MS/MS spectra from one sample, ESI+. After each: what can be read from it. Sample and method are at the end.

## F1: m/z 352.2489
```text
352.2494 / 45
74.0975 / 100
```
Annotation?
The ion is C20H34NO4+. This scan alone may not settle the call. RT = 11.2 min

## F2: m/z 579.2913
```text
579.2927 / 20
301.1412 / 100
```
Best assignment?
Tentative composition C32H44NaO8+. This scan alone may not settle the call. Estimated probability 0.77. RT = 11.2 min

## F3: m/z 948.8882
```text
689.6409 / 8 = C45H85O4+
677.6487 / 5
677.6226 / 4
675.6251 / 40 = C44H83O4+
651.6032 / 67
649.6003 / 100
647.6127 / 6
577.5252 / 23
551.4984 / 5
549.4869 / 5 = C35H65O4+
369.3545 / 28
```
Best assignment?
The ion is C60H118NO6+. Likely class: Glycerolipids. This scan alone may not settle the call. Estimated probability 0.91. RT = 11.4 min

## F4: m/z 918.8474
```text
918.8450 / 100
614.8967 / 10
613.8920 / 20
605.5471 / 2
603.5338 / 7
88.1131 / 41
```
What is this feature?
Tentative composition C58H112NO6+. RT = 10.3 min

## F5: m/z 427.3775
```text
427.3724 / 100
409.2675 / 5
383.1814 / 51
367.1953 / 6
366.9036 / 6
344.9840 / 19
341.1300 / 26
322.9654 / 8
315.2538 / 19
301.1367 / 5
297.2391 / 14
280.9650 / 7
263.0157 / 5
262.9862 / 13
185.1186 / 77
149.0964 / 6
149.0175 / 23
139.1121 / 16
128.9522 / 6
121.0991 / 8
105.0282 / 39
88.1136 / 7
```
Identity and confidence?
Small ions: 149.0964 C10H13O+, 139.1121 C9H15O+. No formula scored well. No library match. RT = 11.7 min

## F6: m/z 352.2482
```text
352.2481 / 53 = C20H34NO4+ (precursor)
74.0972 / 100 = C4H12N+
```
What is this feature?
Tentative composition C20H34NO4+. Estimated probability 0.90. RT = 11.7 min

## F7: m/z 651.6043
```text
651.6055 / 100 = C45H79O2+ (precursor)
375.3263 / 3 = C25H43O2+
369.3513 / 23 = C27H45+
363.3250 / 16 = C24H43O2+
349.3112 / 1 = C23H41O2+
287.2740 / 1 = C21H35+
243.2104 / 1 = C18H27+
81.0699 / 2 = C6H9+
```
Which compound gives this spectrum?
Tentatively the lipid CE 18:1 (C45H78O2, [M+H]+). Estimated probability 0.60. RT = 10.9 min

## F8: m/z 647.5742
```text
647.5767 / 100 = C45H75O2+ (precursor)
629.6354 / 3
567.5339 / 2
399.3163 / 1
371.3036 / 1
369.3530 / 13 = C27H45+
367.3358 / 5 = C27H43+
365.3129 / 2
359.2862 / 2
341.3040 / 1
279.2389 / 1
243.2065 / 1
229.1953 / 1 = C17H25+
213.1623 / 1 = C16H21+
203.1767 / 1
201.1641 / 2 = C15H21+
199.1496 / 1
175.1623 / 1
163.1406 / 1
159.1185 / 1
133.1033 / 1
121.1006 / 1 = C9H13+
```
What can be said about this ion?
Likely the lipid CE 18:3 (C45H74O2, [M+H]+). Estimated probability 0.76. RT = 10.5 min

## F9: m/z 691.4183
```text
691.4161 / 38 = C40H60NaO8+ (precursor)
413.2658 / 100
370.3547 / 6
369.3510 / 5
301.1402 / 33 = C16H22NaO4+
```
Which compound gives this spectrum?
Tentative composition C40H60NaO8+. Estimated probability 0.68. RT = 11.6 min

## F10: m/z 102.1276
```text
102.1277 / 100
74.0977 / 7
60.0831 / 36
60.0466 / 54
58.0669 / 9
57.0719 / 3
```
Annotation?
Tentative composition C6H16N+. RT = 11.4 min

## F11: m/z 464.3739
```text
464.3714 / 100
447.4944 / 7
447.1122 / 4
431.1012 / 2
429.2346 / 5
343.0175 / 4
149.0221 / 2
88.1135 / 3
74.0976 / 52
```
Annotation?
Tentative composition C28H50NO4+. This scan alone may not settle the call. RT = 11.4 min

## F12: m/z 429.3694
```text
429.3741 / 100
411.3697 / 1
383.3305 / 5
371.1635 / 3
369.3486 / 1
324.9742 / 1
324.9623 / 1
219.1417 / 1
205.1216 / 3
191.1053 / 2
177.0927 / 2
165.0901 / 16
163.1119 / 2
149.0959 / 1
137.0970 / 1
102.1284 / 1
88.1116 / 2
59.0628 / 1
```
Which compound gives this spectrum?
Small ions: 163.1119 C11H15O+, 102.1284 C6H16N+, 88.1116 C5H14N+. No formula scored well. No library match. RT = 11.6 min

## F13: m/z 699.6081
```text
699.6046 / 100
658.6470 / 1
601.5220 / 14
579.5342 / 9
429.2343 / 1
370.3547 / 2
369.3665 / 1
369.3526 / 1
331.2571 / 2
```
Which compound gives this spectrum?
Tentative composition C47H80NaO2+. Another ion of the same compound would help confirm this. RT = 11.0 min

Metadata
Organism: Homo sapiens
Method: reversed-phase LC-MS positive mode QTOF
Neuropathy: absent
Material: plasma
Clinical group: diabetic
Project: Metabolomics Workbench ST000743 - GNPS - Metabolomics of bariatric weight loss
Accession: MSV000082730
